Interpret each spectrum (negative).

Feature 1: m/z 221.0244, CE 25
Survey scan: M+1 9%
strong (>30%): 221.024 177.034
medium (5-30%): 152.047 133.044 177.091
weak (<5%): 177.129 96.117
Mass differences fit CO2 to 177.034. Formula candidates: C6H9N2O5S-, score 0.09. Elutes at 0.1 min.

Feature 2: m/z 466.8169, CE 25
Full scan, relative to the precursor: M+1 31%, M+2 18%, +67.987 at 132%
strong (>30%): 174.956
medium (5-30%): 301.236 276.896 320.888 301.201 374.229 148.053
Likely inorganic or metal-containing ion. This scan alone may not settle the call. (p = 0.78). Elutes at 0.1 min.

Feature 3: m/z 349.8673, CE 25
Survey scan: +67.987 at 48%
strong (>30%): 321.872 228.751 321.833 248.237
Likely inorganic or metal-containing ion. (p = 0.65). Elutes at 0.2 min.

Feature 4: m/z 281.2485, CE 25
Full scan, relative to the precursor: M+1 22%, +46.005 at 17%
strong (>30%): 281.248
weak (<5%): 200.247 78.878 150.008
Tentative composition C18H33O2-. Elutes at 0.2 min.

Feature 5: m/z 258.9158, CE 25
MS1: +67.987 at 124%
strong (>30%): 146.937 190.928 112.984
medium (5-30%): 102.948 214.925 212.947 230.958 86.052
Likely inorganic or metal-containing ion. (p = 0.80). Elutes at 0.2 min.

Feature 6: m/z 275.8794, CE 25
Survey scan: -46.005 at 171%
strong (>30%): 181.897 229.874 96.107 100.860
Likely inorganic or metal-containing ion. (p = 0.65). Elutes at 0.2 min.

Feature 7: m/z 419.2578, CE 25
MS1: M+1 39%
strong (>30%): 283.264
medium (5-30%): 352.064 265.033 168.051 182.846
Formula candidates: C21H40O6P-, score 0.20. Elutes at 0.4 min.

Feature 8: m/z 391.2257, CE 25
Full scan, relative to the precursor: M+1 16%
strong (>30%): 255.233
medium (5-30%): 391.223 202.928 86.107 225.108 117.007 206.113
Tentative composition C19H36O6P-. (p = 0.55). Elutes at 0.4 min.
Peak assignments: 255.233 C16H31O2-; 391.223 C19H36O6P- (precursor)
Ranked candidates for C19H37O6P [M-H]-: CPA(16:0/0:0), CCCCCCCCCCCCCCCC(=O)OCC1COP(=O)(O)O1 43%; none of these 57%

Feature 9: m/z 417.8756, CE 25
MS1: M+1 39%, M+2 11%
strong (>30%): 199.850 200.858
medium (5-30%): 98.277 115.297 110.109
Likely inorganic or metal-containing ion. This scan alone may not settle the call. (p = 0.78). Elutes at 0.5 min.

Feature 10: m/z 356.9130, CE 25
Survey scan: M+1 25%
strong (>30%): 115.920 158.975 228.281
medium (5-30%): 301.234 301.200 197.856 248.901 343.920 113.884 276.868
Likely inorganic or metal-containing ion. (p = 0.65). Elutes at 0.5 min.

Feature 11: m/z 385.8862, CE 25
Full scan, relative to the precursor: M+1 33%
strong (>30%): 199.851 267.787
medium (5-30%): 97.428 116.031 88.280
Likely inorganic or metal-containing ion. This scan alone may not settle the call. (p = 0.78). Elutes at 0.5 min.

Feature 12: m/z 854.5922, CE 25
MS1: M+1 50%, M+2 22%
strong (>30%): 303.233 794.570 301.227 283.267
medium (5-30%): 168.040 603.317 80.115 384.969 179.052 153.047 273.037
Likely the lipid PC 38:4 (C46H84NO8P, [M+HCOO]-). (p = 0.82). Elutes at 0.6 min.
Peak assignments: 303.233 C20H31O2-; 603.317 C29H50NO10P-•; 794.570 C45H81NO8P-

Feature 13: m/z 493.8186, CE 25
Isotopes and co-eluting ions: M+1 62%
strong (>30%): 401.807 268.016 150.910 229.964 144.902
Likely inorganic or metal-containing ion. (p = 0.65). Elutes at 0.7 min.

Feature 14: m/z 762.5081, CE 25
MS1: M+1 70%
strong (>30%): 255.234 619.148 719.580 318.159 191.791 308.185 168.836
Tentative composition C43H73NO8P-. This scan alone may not settle the call. Much of the strong signal is not assigned to this ion. Elutes at 0.7 min.

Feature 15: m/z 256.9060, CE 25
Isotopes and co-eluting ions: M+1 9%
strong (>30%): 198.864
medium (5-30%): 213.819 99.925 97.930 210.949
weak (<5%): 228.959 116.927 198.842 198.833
Likely inorganic or metal-containing ion. This scan alone may not settle the call. (p = 0.78). Elutes at 0.7 min.

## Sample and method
Species: Mus musculus
Acquired on: Thermo Q Exactive Plus Orbitrap
Genotype: wild type
Time: 3 h NAC
Material: liver
Method: negative mode, reversed phase C18
Treatment: 24 h fasting then N-acetylcysteine
Run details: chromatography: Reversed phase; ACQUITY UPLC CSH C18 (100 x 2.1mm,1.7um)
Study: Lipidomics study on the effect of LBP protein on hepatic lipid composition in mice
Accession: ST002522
